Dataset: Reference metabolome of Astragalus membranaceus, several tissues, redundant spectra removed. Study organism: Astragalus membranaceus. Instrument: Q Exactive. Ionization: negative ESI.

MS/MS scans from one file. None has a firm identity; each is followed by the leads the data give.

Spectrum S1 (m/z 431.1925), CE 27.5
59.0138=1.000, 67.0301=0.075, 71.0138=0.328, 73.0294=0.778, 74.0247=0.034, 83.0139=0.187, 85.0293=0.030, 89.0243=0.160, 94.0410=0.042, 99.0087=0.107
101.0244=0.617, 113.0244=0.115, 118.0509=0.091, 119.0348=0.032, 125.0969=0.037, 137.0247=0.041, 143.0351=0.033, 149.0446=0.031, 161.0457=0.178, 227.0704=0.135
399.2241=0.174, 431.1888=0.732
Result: By mass alone: 161.0457 C6H9O5-, 118.0509 C4H8NO3-, 113.0244 C5H5O3-, 101.0244 C4H5O3-, 99.0087 C4H3O3-, 89.0243 C3H5O3-, 83.0139 C4H3O2-, 73.0294 C3H5O2-, 71.0138 C3H3O2-, 67.0301 C3H3N2-, 59.0138 C2H3O2-. Commonly read as 161.0457 (hexose fragment), 89.0243 (lactate), though other structures fit. No formula scored well. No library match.

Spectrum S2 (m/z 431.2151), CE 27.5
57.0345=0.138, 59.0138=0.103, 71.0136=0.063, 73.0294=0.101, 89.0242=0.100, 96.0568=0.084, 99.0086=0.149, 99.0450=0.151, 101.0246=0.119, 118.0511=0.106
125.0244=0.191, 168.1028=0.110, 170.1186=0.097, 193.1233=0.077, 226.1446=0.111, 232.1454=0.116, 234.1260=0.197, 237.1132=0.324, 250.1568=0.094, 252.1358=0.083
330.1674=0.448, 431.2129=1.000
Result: By mass alone: 170.1186 C9H16NO2-, 125.0244 C6H5O3-, 118.0511 C4H8NO3-, 101.0246 C4H5O3-, 99.0450 C5H7O2-, 99.0086 C4H3O3-, 96.0568 C4H6N3-, 89.0242 C3H5O3-, 73.0294 C3H5O2-, 71.0136 C3H3O2-, 59.0138 C2H3O2-, 57.0345 C3H5O-. Commonly read as 89.0242 (lactate), though other structures fit. Tentative formulas, best first: C18H31N4O8-, score 0.19. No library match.

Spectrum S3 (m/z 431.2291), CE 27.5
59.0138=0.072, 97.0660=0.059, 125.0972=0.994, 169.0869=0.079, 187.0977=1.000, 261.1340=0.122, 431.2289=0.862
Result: Ion formula probably C21H35O9-.
Peaks: 431.2289 C21H35O9- (precursor); 261.1340 C12H21O6-; 187.0977 C9H15O4-; 169.0869 C9H13O3-; 125.0972 C8H13O-; 97.0660 C6H9O-; 59.0138 C2H3O2-

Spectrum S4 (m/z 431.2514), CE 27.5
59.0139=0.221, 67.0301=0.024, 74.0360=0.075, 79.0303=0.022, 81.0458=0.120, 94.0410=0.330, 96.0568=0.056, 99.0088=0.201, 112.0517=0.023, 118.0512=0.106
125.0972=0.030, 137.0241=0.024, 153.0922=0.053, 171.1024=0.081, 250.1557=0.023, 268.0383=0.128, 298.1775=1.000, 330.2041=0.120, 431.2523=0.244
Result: By mass alone: 118.0512 C4H8NO3-, 99.0088 C4H3O3-, 96.0568 C4H6N3-, 94.0410 C4H4N3-, 81.0458 C4H5N2-, 59.0139 C2H3O2-. Tentative formulas, best first: C19H35N4O7-, score 0.30. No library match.

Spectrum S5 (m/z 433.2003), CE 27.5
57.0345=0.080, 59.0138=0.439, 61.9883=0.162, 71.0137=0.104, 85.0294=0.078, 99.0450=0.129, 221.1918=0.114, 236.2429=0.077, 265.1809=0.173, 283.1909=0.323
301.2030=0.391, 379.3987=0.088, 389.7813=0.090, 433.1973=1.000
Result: By mass alone: 99.0450 C5H7O2-, 85.0294 C4H5O2-, 71.0137 C3H3O2-, 59.0138 C2H3O2-, 57.0345 C3H5O-. Tentative formulas, best first: C19H33N2O7S-, score 0.17. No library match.

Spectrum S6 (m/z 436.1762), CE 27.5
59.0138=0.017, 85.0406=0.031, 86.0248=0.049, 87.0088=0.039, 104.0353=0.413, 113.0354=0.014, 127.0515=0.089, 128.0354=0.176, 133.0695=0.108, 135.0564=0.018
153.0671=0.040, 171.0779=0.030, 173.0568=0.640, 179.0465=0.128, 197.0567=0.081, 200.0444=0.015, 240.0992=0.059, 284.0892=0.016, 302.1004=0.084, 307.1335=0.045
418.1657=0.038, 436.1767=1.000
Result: Tentative formulas, best first: C17H30N3O8S-, score 0.77. The first would be C17H31N3O8S as [M-H]-. If C17H30N3O8S-: fragments: 418.1657 C17H28N3O7S-, 307.1335 C12H23N2O5S-, 302.1004 C11H16N3O7-, 240.0992 C10H14N3O4-, 197.0567 C8H9N2O4-, 179.0465 C8H7N2O3-, 173.0568 C6H9N2O4-, 171.0779 C7H11N2O3-, 153.0671 C7H9N2O2-, 133.0695 C6H13OS-, 128.0354 C5H6NO3-, 127.0515 C5H7N2O2-, 104.0353 C3H6NO3-, 87.0088 C3H3O3-, 86.0248 C3H4NO2-, 85.0406 C3H5N2O-. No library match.

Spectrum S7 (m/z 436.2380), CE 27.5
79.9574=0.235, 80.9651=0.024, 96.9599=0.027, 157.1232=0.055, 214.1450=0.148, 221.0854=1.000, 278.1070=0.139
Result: By mass alone: 157.1232 C9H17O2-. Tentative formulas, best first: C20H38NO7S-, score 0.15. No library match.

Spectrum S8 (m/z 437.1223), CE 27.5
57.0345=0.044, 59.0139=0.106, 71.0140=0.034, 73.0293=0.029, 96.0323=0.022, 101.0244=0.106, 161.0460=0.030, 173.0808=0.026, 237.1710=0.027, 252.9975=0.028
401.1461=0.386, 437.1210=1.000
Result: Neutral losses: HCl to 401.1461. By mass alone: 161.0460 C6H9O5-, 101.0244 C4H5O3-, 73.0293 C3H5O2-, 71.0140 C3H3O2-, 59.0139 C2H3O2-, 57.0345 C3H5O-. No formula scored well. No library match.

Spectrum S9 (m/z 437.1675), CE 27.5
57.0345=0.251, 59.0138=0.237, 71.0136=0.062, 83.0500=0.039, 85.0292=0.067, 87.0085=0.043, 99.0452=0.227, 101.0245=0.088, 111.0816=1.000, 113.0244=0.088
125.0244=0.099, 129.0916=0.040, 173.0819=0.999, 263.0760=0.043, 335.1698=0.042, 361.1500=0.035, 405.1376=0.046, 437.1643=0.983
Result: Tentative formulas, best first: C18H29O12-, score 0.52; C19H25N4O8-, score 0.43. If C18H29O12-: fragments: 173.0819 C8H13O4-, 129.0916 C7H13O2-, 125.0244 C6H5O3-, 113.0244 C5H5O3-, 111.0816 C7H11O-, 101.0245 C4H5O3-, 99.0452 C5H7O2-, 87.0085 C3H3O3-, 85.0292 C4H5O2-, 71.0136 C3H3O2-, 59.0138 C2H3O2-, 57.0345 C3H5O-. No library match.

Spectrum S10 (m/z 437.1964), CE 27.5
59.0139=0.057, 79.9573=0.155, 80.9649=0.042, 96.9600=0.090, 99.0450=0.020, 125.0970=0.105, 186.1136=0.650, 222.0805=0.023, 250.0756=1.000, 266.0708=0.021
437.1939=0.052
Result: Tentative formulas, best first: C18H33N2O8S-, score 0.73. The first would be C18H34N2O8S as [M-H]-. If C18H33N2O8S-: peaks explained: 250.0756 C9H16NO5S-, 186.1136 C9H16NO3-, 125.0970 C8H13O-, 96.9600 HO4S-, 80.9649 HO3S-, 59.0139 C2H3O2-. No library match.

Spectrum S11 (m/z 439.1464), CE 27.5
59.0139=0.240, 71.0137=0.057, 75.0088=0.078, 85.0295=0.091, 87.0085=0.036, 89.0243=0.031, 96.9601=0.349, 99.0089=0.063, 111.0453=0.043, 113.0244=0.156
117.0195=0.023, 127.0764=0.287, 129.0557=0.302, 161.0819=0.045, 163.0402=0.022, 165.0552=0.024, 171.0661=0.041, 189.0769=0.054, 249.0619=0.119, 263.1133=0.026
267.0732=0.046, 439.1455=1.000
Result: Likely formula C17H28O13 ([M-H]-, ion C17H27O13-). Confidence 0.74.
Peaks: 439.1455 C17H27O13- (precursor); 267.0732 C9H15O9-; 263.1133 C11H19O7-; 249.0619 C9H13O8-; 189.0769 C8H13O5-; 171.0661 C8H11O4-; 165.0552 C9H9O3-; 163.0402 C9H7O3-; 161.0819 C7H13O4-; 129.0557 C6H9O3-; 127.0764 C7H11O2-; 117.0195 C4H5O4-; 113.0244 C5H5O3-; 111.0453 C6H7O2-; 99.0089 C4H3O3-; 89.0243 C3H5O3-; 87.0085 C3H3O3-; 85.0295 C4H5O2-; 75.0088 C2H3O3-; 71.0137 C3H3O2-; 59.0139 C2H3O2-

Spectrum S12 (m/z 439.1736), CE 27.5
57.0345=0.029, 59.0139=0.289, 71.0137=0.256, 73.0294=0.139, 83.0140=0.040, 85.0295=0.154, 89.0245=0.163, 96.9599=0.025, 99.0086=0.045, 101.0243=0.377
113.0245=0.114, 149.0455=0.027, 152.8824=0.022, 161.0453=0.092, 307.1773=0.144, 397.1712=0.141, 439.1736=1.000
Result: By mass alone: 113.0245 C5H5O3-, 101.0243 C4H5O3-, 99.0086 C4H3O3-, 89.0245 C3H5O3-, 85.0295 C4H5O2-, 83.0140 C4H3O2-, 73.0294 C3H5O2-, 71.0137 C3H3O2-, 59.0139 C2H3O2-, 57.0345 C3H5O-. Commonly read as 113.0245 (hexuronic acid or hexose fragment), 89.0245 (lactate), though other structures fit. Tentative formulas, best first: C18H32O10P-, score 0.49. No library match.

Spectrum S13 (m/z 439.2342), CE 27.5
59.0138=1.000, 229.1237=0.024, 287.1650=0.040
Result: Tentative formulas, best first: C23H35O8-, score 0.89. The first would be C23H36O8 as [M-H]-. If C23H35O8-: assigned ions: 287.1650 C18H23O3-, 59.0138 C2H3O2-. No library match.

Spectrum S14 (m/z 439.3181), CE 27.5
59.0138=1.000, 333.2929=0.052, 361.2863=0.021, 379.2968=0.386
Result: Ion formula probably C24H43N2O5-. Confidence 0.71.
Peaks: 379.2968 C22H39N2O3- (loss of C2H4O2); 333.2929 C21H37N2O-; 59.0138 C2H3O2-

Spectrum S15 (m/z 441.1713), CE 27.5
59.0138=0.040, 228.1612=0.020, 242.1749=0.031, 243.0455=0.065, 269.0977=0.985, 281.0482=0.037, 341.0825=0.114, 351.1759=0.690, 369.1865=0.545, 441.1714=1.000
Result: Tentative formulas, best first: C28H25O5-, score 0.73. The first would be C28H26O5 as [M-H]-. If C28H25O5-: fragments: 369.1865 C26H25O2-, 351.1759 C26H23O-, 341.0825 C22H13O4-, 269.0977 C20H13O-, 59.0138 C2H3O2-. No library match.
